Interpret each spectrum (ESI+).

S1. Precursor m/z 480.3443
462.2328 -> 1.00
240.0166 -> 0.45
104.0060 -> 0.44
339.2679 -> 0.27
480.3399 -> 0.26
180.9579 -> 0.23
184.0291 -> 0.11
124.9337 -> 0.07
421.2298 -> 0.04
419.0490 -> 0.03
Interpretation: Tentative composition C24H51NO6P+. A better scan would help confirm this. Much of the strong signal is not assigned to this ion. Observed at 490 s.

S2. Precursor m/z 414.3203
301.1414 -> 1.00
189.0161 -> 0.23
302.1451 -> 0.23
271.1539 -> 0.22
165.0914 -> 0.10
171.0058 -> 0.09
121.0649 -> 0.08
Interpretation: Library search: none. No formula scored well. Fragments with one fitting formula: 165.0914 C10H13O2+, 121.0649 C8H9O+. Observed at 427 s.

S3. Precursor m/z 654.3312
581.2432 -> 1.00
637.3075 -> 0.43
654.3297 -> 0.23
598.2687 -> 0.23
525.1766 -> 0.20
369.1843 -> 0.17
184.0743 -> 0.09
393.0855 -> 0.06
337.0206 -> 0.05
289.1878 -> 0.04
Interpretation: Tentative composition C33H54NO8P2+. Estimated probability 0.58. Observed at 474 s.
Peak assignments: 184.0743 C5H15NO4P+; 369.1843 C19H30O5P+; 393.0855 C15H23O8P2+; 581.2432 C29H43O8P2+; 598.2687 C29H46NO8P2+; 637.3075 C33H51O8P2+; 654.3297 C33H54NO8P2+ precursor

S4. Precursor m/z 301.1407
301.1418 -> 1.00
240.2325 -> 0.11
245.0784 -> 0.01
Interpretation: Ion formula C16H22NaO4+; adduct and structure open. This ion alone may not settle the call. Observed at 509 s.

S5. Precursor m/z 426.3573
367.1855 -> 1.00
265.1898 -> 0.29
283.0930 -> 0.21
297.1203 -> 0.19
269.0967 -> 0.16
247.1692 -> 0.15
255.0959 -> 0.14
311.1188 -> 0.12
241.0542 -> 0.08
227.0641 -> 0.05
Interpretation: Tentative composition C25H48NO4+. A better scan would help confirm this. Much of the strong signal is not assigned to this ion. Observed at 450 s.

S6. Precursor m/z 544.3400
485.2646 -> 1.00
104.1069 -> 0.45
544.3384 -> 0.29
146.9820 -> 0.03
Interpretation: Likely the lipid LPC 20:4 (C28H50NO7P, [M+H]+). Estimated probability 0.87. Observed at 467 s.
Peak assignments: 104.1069 C5H14NO+; 485.2646 C25H42O7P+; 544.3384 C28H51NO7P+ precursor

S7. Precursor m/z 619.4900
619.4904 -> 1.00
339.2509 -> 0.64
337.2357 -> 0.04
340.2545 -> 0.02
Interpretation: Tentative composition C36H68NaO6+. Estimated probability 0.61. Observed at 528 s.
Peak assignments: 337.2357 C18H34NaO4+; 339.2509 C18H36NaO4+; 619.4904 C36H68NaO6+ precursor

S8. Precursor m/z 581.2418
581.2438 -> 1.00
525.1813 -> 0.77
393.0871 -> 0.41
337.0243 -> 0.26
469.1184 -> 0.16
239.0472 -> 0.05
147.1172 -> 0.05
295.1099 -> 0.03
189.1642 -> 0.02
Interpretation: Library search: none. Candidate ion formulas, none certain: C29H43O8P2+, score 0.20. Neutral losses: C4H8 to 525.1813. Fragments with one fitting formula: 147.1172 C11H15+. Observed at 477 s.

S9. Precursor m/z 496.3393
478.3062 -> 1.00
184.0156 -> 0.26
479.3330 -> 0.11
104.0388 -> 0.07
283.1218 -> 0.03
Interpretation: Ion formula C24H51NO7P+; adduct and structure open. Likely class: Glycerophospholipids. A better scan would help confirm this. Estimated probability 0.97. Observed at 507 s.
Peak assignments: 184.0156 C7H7NO3P+

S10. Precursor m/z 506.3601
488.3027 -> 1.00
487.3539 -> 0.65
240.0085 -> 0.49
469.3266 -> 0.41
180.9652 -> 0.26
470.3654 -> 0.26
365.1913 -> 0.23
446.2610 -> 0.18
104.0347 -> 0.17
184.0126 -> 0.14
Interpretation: Tentative composition C26H53NO6P+. Much of the strong signal is not assigned to this ion. Observed at 505 s.

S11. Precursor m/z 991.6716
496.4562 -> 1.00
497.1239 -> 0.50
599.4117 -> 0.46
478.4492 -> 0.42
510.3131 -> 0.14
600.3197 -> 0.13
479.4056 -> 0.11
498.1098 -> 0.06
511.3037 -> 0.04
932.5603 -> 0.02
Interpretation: Ion formula C48H101N2O14P2+; adduct and structure open. A better scan would help confirm this. Observed at 450 s.

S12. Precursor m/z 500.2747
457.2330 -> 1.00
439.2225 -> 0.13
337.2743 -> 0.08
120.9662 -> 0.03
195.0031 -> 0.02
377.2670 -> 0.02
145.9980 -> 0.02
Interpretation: Tentatively the lipid LPE 18:2 (C23H44NO7P, [M+Na]+). Estimated probability 0.53. Observed at 425 s.
Peak assignments: 337.2743 C21H37O3+; 439.2225 C21H37NaO6P+; 457.2330 C21H39NaO7P+

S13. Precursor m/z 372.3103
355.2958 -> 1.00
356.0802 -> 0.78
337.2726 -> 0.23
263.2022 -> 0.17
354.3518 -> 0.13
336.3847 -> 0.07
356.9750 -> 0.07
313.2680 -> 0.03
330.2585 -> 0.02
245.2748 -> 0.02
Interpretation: Tentative composition C21H42NO4+. Much of the strong signal is not assigned to this ion. Observed at 517 s.

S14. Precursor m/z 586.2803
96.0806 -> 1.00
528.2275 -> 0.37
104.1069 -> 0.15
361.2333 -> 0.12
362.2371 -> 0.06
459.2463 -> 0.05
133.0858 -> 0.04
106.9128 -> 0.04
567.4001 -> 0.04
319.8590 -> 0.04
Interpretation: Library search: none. No formula scored well. Fragments with one fitting formula: 104.1069 C5H14NO+, 96.0806 C6H10N+. Observed at 443 s.

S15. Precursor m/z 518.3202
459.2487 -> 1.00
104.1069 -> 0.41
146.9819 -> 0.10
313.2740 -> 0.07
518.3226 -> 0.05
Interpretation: Likely the lipid LPC 16:0 (C24H50NO7P, [M+Na]+). Estimated probability 0.73. Observed at 458 s.
Peak assignments: 104.1069 C5H14NO+; 146.9819 C2H5NaO4P+; 313.2740 C19H37O3+; 459.2487 C21H41NaO7P+; 518.3226 C24H50NNaO7P+ precursor

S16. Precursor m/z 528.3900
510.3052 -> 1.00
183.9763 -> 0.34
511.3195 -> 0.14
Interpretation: Tentative composition C29H54NO7+. A better scan would help confirm this. Much of the strong signal is not assigned to this ion. Observed at 465 s.

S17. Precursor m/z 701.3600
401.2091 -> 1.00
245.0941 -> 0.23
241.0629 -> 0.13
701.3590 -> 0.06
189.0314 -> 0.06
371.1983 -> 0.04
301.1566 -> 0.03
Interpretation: Tentative composition C35H59O10P2+. Estimated probability 0.75. Observed at 517 s.
Peak assignments: 189.0314 C7H10O4P+; 241.0629 C11H14O4P+; 245.0941 C11H18O4P+; 401.2091 C20H34O6P+; 701.3590 C35H59O10P2+ precursor

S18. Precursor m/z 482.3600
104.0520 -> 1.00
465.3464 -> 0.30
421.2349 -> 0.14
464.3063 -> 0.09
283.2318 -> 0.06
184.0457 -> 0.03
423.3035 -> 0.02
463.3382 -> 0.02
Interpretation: Ion formula C24H53NO6P+; adduct and structure open. A better scan would help confirm this. Much of the strong signal is not assigned to this ion. Observed at 504 s.

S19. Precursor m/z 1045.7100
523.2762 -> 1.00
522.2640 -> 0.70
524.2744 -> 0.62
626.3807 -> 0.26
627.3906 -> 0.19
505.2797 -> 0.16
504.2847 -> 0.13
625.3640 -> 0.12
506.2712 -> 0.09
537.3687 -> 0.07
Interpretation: Ion formula C52H105N2O14P2+; adduct and structure open. What was isolated is the M+2 isotope of that ion. Observed at 472 s.

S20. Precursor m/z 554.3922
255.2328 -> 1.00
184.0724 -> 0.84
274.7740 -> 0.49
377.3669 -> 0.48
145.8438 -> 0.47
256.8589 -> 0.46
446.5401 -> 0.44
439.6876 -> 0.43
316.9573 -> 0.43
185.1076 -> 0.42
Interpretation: Tentative composition C26H57N3O7P+. A better scan would help confirm this. Observed at 438 s.

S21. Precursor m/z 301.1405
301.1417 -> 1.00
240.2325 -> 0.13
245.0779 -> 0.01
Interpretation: Ion formula C16H22NaO4+; adduct and structure open. This ion alone may not settle the call. Observed at 442 s.

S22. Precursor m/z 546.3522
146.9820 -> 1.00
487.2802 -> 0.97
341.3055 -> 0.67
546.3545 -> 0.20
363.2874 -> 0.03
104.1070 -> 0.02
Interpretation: Likely the lipid LPC 18:0 (C26H54NO7P, [M+Na]+). Estimated probability 0.74. Observed at 523 s.
Peak assignments: 146.9820 C2H5NaO4P+; 341.3055 C21H41O3+; 487.2802 C23H45NaO7P+; 546.3545 C26H54NNaO7P+ precursor

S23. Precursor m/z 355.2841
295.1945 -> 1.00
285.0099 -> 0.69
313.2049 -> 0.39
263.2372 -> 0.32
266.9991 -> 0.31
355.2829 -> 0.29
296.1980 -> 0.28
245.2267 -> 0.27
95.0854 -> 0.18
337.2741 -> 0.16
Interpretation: Ion formula C21H39O4+; adduct and structure open. Observed at 518 s.

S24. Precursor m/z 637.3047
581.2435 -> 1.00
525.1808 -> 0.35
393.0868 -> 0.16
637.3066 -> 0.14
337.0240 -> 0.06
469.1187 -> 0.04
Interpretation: Tentative composition C33H51O8P2+. This ion alone may not settle the call. Estimated probability 0.68. Observed at 473 s.
Peak assignments: 337.0240 C11H15O8P2+; 393.0868 C15H23O8P2+; 525.1808 C25H35O8P2+; 581.2435 C29H43O8P2+; 637.3066 C33H51O8P2+ precursor

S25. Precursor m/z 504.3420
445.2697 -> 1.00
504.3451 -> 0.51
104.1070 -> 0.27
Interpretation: Tentatively the lipid LPC O-16:0 (C24H52NO6P, [M+Na]+). Estimated probability 0.63. Observed at 499 s.
Peak assignments: 104.1070 C5H14NO+; 445.2697 C21H43NaO6P+; 504.3451 C24H52NNaO6P+ precursor

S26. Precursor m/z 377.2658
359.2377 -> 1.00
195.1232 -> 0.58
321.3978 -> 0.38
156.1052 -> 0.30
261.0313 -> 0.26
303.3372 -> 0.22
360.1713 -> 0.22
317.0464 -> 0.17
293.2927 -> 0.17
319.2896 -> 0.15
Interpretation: Tentative composition C21H38NaO4+. This ion alone may not settle the call. Much of the strong signal is not assigned to this ion. Observed at 516 s.

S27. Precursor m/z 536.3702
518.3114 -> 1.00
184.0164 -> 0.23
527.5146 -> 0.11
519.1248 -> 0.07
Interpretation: Ion formula C27H55NO7P+; adduct and structure open. A better scan would help confirm this. Much of the strong signal is not assigned to this ion. Observed at 515 s.

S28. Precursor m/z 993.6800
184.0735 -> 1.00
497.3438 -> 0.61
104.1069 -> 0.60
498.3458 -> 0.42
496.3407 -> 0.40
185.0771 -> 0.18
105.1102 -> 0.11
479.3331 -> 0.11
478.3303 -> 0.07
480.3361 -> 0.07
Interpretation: Tentative composition C48H101N2O14P2+. What was isolated is the M+2 isotope of that ion. Estimated probability 0.68. Observed at 452 s.

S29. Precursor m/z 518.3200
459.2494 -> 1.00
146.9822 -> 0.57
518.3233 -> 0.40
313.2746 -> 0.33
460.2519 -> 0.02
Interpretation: Tentatively the lipid LPC 16:0 (C24H50NO7P, [M+Na]+). Estimated probability 0.64. Observed at 433 s.
Peak assignments: 146.9822 C2H5NaO4P+; 313.2746 C19H37O3+; 459.2494 C21H41NaO7P+; 518.3233 C24H50NNaO7P+ precursor

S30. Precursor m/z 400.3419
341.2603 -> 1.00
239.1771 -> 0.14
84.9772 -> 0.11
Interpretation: Ion formula C23H46NO4+; adduct and structure open. Much of the strong signal is not assigned to this ion. Observed at 435 s.

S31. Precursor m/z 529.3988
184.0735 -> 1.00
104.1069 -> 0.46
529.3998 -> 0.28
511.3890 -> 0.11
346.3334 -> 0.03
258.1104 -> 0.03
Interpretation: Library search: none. Candidate ion formulas, none certain: C25H58N2O7P+, score 0.17. Neutral losses: H2O to 511.3890. Fragments with one fitting formula: 104.1069 C5H14NO+. Observed at 483 s.

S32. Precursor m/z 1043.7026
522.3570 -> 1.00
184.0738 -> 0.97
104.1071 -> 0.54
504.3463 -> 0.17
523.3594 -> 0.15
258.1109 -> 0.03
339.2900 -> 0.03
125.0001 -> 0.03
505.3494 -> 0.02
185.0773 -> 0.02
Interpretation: Ion formula C52H105N2O14P2+; adduct and structure open. Likely class: Glycerophospholipids. Estimated probability 0.99. Observed at 467 s.
Peak assignments: 104.1071 C5H14NO+; 184.0738 C5H15NO4P+

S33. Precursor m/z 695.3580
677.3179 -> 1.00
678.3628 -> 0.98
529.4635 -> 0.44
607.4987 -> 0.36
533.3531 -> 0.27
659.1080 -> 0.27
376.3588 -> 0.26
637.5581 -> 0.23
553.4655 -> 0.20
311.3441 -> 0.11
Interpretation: Tentative composition C35H57N2O8P2+. This ion alone may not settle the call. Much of the strong signal is not assigned to this ion. Observed at 483 s.

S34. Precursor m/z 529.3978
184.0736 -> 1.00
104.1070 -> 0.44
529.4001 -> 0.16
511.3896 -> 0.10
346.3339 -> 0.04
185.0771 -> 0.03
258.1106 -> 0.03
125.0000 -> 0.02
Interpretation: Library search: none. Candidate ion formulas, none certain: C32H53N2O4+, score 0.55; C25H58N2O7P+, score 0.44. If C32H53N2O4+: fragments: 511.3896 C32H51N2O3+, 104.1070 C5H14NO+. Observed at 461 s.

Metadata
MS platform: LTQ Velos ETD
Sample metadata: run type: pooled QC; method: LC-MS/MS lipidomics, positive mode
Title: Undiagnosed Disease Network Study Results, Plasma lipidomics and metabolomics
